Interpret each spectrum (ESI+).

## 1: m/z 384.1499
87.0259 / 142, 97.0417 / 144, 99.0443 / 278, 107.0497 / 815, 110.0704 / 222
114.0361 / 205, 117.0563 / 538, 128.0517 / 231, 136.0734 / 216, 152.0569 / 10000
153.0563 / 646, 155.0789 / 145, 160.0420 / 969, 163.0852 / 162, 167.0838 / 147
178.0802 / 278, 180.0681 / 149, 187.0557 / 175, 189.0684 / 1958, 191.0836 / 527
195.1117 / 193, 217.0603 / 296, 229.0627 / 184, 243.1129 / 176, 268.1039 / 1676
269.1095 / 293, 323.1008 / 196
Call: Ion formula probably C15H22N5O7+. Estimated probability 0.66. Elutes at 0.8 min.
Possible structures for C15H21N5O7 [M+H]+ (probability): Nc1nc2c(ncn2C2CC(O)C(CO)O2)c(=O)n1C1CC(O)C(CO)O1 (in silico) (14%) | not listed (86%)
Annotated peaks: 268.1039: C10H14N5O4+ | 152.0569: C5H6N5O+ | 107.0497: C7H7O+

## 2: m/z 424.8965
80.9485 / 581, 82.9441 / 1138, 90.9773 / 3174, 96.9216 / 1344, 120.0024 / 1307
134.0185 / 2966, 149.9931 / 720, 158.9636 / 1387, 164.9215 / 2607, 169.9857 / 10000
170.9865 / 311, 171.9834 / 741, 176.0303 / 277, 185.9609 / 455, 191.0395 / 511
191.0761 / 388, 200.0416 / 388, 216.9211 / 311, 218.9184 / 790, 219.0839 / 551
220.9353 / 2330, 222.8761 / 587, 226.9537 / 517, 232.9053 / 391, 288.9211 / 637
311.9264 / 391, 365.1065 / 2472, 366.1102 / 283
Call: Likely inorganic or metal-containing ion. Estimated probability 0.65. Elutes at 0.2 min.

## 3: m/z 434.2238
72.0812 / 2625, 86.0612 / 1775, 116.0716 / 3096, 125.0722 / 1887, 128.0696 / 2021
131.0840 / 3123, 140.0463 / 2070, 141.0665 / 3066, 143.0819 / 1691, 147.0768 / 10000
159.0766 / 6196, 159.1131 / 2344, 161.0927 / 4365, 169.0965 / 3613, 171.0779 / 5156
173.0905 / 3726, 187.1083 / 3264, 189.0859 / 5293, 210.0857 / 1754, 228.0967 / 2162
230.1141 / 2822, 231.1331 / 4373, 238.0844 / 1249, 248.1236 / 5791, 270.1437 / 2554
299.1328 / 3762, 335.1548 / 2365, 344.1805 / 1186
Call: Ion C17H32N5O8+, likely [M+H]+ of C17H31N5O8; structure open. Estimated probability 0.71. Elutes at 0.5 min.
Annotated peaks: 248.1236: C9H18N3O5+ | 230.1141: C9H16N3O4+ | 187.1083: C8H15N2O3+ | 169.0965: C8H13N2O2+ | 161.0927: C6H13N2O3+ | 159.1131: C7H15N2O2+ | 159.0766: C6H11N2O3+ | 147.0768: C5H11N2O3+ | 143.0819: C6H11N2O2+ | 141.0665: C6H9N2O2+ | 140.0463: C5H6N3O2+ | 116.0716: C5H10NO2+ | 72.0812: C4H10N+

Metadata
Species: Acinonyx jubatus
MS platform: maXis
Preparation in this study: Fecal samples dried, extracted with cold 50% methanol, homogenized and centrifuged. UHPLC with a Kinetex C18 column, water/acetonitrile with 0.1% formic acid gradient, Bruker maXis Q-TOF, positive mode data-dependent MS/MS.
Run details: material: feces; method: C18 UHPLC, maXis Q-TOF, positive mode; treatment: beef-only diet; extract: 50% methanol
Title: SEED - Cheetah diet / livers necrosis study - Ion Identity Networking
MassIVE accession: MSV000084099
